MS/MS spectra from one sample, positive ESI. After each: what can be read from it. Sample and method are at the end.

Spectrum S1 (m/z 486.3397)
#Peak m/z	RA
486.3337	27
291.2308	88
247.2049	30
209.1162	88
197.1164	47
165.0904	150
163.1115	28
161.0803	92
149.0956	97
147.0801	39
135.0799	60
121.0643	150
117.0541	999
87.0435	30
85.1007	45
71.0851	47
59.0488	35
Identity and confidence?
[M+NH4]+ of C26H44O7; a weak lead is CCCCCCCCCc1ccc(OCCOCCOCCOCCOCC(=O)OC)cc1 or something close to it. Observed at 1213 s.
Peaks:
  291.2308 C19H31O2+
  209.1162 C12H17O3+
  197.1164 C11H17O3+
  165.0904 C10H13O2+
  161.0803 C7H13O4+
  149.0956 C10H13O+
  135.0799 C9H11O+
  121.0643 C8H9O+
  117.0541 C5H9O3+
  85.1007 C6H13+
  71.0851 C5H11+

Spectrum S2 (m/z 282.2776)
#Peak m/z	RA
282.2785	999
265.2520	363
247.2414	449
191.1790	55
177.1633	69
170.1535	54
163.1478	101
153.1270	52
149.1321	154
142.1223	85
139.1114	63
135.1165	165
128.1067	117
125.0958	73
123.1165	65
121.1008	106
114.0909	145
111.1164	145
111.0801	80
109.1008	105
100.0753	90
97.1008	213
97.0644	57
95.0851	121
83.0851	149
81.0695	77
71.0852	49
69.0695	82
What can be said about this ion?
Tentatively the lipid FA 18:1 amide (C18H35NO, [M+H]+). Observed at 1218 s.
Peaks:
  282.2785 precursor
  265.2520 C18H33O+ (loss of NH3)
  247.2414 C18H31+ (loss of H2O + NH3)
  170.1535 C10H20NO+
  153.1270 C10H17O+
  149.1321 C11H17+
  142.1223 C8H16NO+
  139.1114 C9H15O+
  135.1165 C10H15+
  128.1067 C7H14NO+
  125.0958 C8H13O+
  123.1165 C9H15+
  121.1008 C9H13+
  114.0909 C6H12NO+
  111.1164 C8H15+
  111.0801 C7H11O+
  109.1008 C8H13+
  100.0753 C5H10NO+
  97.1008 C7H13+
  97.0644 C6H9O+
  95.0851 C7H11+
  83.0851 C6H11+
  81.0695 C6H9+
  71.0852 C5H11+
  69.0695 C5H9+

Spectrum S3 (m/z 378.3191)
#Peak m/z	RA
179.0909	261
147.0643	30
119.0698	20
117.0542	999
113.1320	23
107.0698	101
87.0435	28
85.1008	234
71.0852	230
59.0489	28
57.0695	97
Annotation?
[M+NH4]+ of C20H40O5; a weak lead is methyl 2-[2-(2-tridecoxyethoxy)ethoxy]acetate, CCCCCCCCCCCCCOCCOCCOCC(=O)OC or something close to it. Observed at 1225 s.
Ranked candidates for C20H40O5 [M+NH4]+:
  53% methyl 2-[2-(2-tridecoxyethoxy)ethoxy]acetate, CCCCCCCCCCCCCOCCOCCOCC(=O)OC
  47% something else
Peaks:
  179.0909 C7H15O5+
  117.0542 C5H9O3+
  107.0698 C4H11O3+
  85.1008 C6H13+
  71.0852 C5H11+
  57.0695 C4H9+

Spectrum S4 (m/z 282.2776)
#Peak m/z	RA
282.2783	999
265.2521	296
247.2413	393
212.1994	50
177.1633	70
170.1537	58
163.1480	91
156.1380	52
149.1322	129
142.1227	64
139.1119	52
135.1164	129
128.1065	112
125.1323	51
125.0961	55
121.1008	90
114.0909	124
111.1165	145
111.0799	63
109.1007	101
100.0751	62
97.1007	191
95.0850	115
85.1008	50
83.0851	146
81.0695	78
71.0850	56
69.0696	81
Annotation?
Tentatively the lipid FA 18:1 amide (C18H35NO, [M+H]+). Observed at 1230 s.
Peaks:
  282.2783 precursor
  265.2521 C18H33O+ (loss of NH3)
  247.2413 C18H31+ (loss of H2O + NH3)
  212.1994 C13H26NO+ (loss of C5H10)
  170.1537 C10H20NO+
  156.1380 C9H18NO+
  149.1322 C11H17+
  142.1227 C8H16NO+
  139.1119 C9H15O+
  135.1164 C10H15+
  128.1065 C7H14NO+
  125.1323 C9H17+
  125.0961 C8H13O+
  121.1008 C9H13+
  114.0909 C6H12NO+
  111.1165 C8H15+
  111.0799 C7H11O+
  109.1007 C8H13+
  100.0751 C5H10NO+
  97.1007 C7H13+
  95.0850 C7H11+
  85.1008 C6H13+
  83.0851 C6H11+
  81.0695 C6H9+
  71.0850 C5H11+
  69.0696 C5H9+

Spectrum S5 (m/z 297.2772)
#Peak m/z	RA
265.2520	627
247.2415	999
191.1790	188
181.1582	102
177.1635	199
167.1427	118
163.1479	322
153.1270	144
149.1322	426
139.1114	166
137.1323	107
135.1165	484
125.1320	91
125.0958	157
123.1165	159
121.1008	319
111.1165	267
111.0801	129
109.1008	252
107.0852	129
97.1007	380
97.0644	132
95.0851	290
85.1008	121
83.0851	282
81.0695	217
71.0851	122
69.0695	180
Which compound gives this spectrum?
Ion C19H37O2+, likely [M+H]+ of C19H36O2; structure open. Likely class: Fatty Acyls. Observed at 1233 s.
Peaks:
  265.2520 C18H33O+ (loss of CH4O)
  247.2415 C18H31+ (loss of CH6O2)
  181.1582 C12H21O+
  167.1427 C11H19O+
  163.1479 C12H19+
  153.1270 C10H17O+
  149.1322 C11H17+
  139.1114 C9H15O+
  137.1323 C10H17+
  135.1165 C10H15+
  125.1320 C9H17+
  125.0958 C8H13O+
  123.1165 C9H15+
  121.1008 C9H13+
  111.1165 C8H15+
  111.0801 C7H11O+
  109.1008 C8H13+
  107.0852 C8H11+
  97.1007 C7H13+
  97.0644 C6H9O+
  95.0851 C7H11+
  85.1008 C6H13+
  83.0851 C6H11+
  81.0695 C6H9+
  71.0851 C5H11+
  69.0695 C5H9+

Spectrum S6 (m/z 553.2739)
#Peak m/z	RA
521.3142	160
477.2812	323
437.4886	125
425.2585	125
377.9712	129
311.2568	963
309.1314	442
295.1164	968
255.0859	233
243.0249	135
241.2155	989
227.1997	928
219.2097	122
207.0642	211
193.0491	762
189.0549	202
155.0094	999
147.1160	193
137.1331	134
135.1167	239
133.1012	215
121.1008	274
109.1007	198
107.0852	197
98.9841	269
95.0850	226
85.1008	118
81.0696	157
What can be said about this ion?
Ion formula probably C30H42NaO8+. Observed at 1237 s.
Ranked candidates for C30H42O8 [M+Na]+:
  25% Proscillaridin, CC1OC(OC2C=C3CCC4C(CCC5(C)C(c6ccc(=O)oc6)CCC45O)C3(C)CC2)C(O)C(O)C1O
  5% CC12CCC(OC3OC(CO)C(O)C(O)C3O)C=C1CCC1C2CCC2(C)C(c3ccc(=O)oc3)CCC12
  70% something else
Peaks:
  311.2568 C19H35O3+
  309.1314 C16H21O6+
  295.1164 C15H19O6+
  255.0859 C12H15O6+
  243.0249 C11H8NaO5+
  241.2155 C15H29O2+
  227.1997 C14H27O2+
  219.2097 C16H27+
  207.0642 C11H11O4+
  193.0491 C10H9O4+
  189.0549 C11H9O3+
  147.1160 C11H15+
  135.1167 C10H15+
  133.1012 C10H13+
  121.1008 C9H13+
  109.1007 C8H13+
  107.0852 C8H11+
  95.0850 C7H11+
  85.1008 C6H13+
  81.0696 C6H9+

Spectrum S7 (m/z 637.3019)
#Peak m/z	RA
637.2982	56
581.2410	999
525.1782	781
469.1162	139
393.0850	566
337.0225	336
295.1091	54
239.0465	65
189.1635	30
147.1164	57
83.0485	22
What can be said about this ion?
Tentatively CC(C)(C)c1ccc(OP2(=O)OCC3(CO2)COP(=O)(Oc2ccc(C(C)(C)C)cc2C(C)(C)C)OC3)c(C(C)(C)C)c1 (C33H50O8P2, [M+H]+). Likely class: Organic phosphoric acids and derivatives. Observed at 1239 s.
Ranked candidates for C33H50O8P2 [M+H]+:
  65% CC(C)(C)c1ccc(OP2(=O)OCC3(CO2)COP(=O)(Oc2ccc(C(C)(C)C)cc2C(C)(C)C)OC3)c(C(C)(C)C)c1
  35% something else
Peaks:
  637.2982 precursor
  581.2410 C29H43O8P2+ (loss of C4H8)
  525.1782 C25H35O8P2+
  469.1162 C21H27O8P2+
  393.0850 C15H23O8P2+
  337.0225 C11H15O8P2+
  295.1091 C15H20O4P+
  239.0465 C11H12O4P+
  147.1164 C11H15+

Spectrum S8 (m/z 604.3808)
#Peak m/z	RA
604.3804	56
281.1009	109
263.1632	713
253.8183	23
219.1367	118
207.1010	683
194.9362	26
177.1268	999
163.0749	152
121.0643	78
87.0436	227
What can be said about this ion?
[M+NH4]+ of C34H50O8, probably Cc1cc(CCC(=O)OCCOCCOCCOC(=O)CCc2cc(C)c(O)c(C(C)(C)C)c2)cc(C(C)(C)C)c1O. Likely class: Benzene and substituted derivatives. Observed at 1247 s.
Ranked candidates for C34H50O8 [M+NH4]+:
  83% Cc1cc(CCC(=O)OCCOCCOCCOC(=O)CCc2cc(C)c(O)c(C(C)(C)C)c2)cc(C(C)(C)C)c1O
  17% something else
Peaks:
  604.3804 precursor
  281.1009 C14H17O6+
  263.1632 C16H23O3+ from *CCOC(=O)CCc1cc(C)c(O)c(C(C)(C)C)c1
  219.1367 C14H19O2+ from *C(=O)CCc1cc(C)c(O)c(C(C)(C)C)c1
  207.1010 C12H15O3+
  177.1268 C12H17O+ from *Cc1cc(C)c(O)c(C(C)(C)C)c1
  163.0749 C10H11O2+
  121.0643 C8H9O+
  87.0436 C4H7O2+

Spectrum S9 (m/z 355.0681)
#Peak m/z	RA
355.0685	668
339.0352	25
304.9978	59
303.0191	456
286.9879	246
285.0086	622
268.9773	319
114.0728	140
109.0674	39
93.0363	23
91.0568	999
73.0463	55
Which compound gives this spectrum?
Likely siloxane background ion. This scan alone may not settle the call. Observed at 1252 s.

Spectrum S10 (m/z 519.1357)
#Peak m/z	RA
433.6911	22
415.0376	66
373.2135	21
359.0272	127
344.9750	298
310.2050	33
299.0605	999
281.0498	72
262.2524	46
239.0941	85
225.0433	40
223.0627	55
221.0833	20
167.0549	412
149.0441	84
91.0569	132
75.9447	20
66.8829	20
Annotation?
Likely siloxane background ion. Observed at 1253 s.

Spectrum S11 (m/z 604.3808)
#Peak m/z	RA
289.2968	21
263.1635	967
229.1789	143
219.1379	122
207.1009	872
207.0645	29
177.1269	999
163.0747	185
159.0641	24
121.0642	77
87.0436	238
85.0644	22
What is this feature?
[M+NH4]+ of C34H50O8, probably Cc1cc(CCC(=O)OCCOCCOCCOC(=O)CCc2cc(C)c(O)c(C(C)(C)C)c2)cc(C(C)(C)C)c1O. Likely class: Benzene and substituted derivatives. Observed at 1262 s.
Ranked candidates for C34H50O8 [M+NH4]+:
  83% Cc1cc(CCC(=O)OCCOCCOCCOC(=O)CCc2cc(C)c(O)c(C(C)(C)C)c2)cc(C(C)(C)C)c1O
  17% something else
Peaks:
  263.1635 C16H23O3+ from *CCOC(=O)CCc1cc(C)c(O)c(C(C)(C)C)c1
  229.1789 C13H25O3+
  219.1379 C14H19O2+ from *C(=O)CCc1cc(C)c(O)c(C(C)(C)C)c1
  207.1009 C12H15O3+
  177.1269 C12H17O+ from *Cc1cc(C)c(O)c(C(C)(C)C)c1
  163.0747 C10H11O2+
  121.0642 C8H9O+
  87.0436 C4H7O2+

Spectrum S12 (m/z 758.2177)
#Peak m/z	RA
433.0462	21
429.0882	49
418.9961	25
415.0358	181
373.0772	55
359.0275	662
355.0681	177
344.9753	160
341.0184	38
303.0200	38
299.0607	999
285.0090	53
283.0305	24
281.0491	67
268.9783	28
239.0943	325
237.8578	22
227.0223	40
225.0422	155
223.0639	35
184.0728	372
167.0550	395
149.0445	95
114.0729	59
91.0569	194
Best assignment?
Likely siloxane background ion. Observed at 1267 s.

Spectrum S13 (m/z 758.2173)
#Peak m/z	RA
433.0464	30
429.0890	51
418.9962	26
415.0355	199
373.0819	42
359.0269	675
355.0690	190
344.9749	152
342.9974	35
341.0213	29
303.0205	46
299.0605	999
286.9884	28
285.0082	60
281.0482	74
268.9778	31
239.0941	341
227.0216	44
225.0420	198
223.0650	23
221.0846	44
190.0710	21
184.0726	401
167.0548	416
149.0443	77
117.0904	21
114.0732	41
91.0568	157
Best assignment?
Likely siloxane background ion. Observed at 1269 s.

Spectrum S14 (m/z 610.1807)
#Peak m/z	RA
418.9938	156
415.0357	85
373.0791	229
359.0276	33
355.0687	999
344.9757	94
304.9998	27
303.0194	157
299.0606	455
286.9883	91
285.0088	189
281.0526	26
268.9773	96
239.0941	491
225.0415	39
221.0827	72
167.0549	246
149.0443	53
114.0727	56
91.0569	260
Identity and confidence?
Likely siloxane background ion. Observed at 1273 s.

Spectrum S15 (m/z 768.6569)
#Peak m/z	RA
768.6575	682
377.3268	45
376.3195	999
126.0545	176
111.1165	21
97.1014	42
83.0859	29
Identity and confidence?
Ion formula probably C48H86N3O4+. Observed at 1274 s.
Peaks:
  768.6575 precursor
  376.3195 C24H42NO2+
  126.0545 C6H8NO2+
  97.1014 C7H13+

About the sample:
Source given for the study: environmental samples
Instrument: LTQ Orbitrap Elite
Preparation in this study: 1 L bulk water filtered (0.2 um), dissolved organic matter extracted by solid phase extraction on PPL (200 mg); LTQ Orbitrap Elite LC-MS.
Study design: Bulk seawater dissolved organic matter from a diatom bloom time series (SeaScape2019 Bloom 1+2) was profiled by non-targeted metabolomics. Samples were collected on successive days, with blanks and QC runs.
Extract: solid phase extraction, PPL 200 mg
Material: bulk seawater dissolved organic matter
Data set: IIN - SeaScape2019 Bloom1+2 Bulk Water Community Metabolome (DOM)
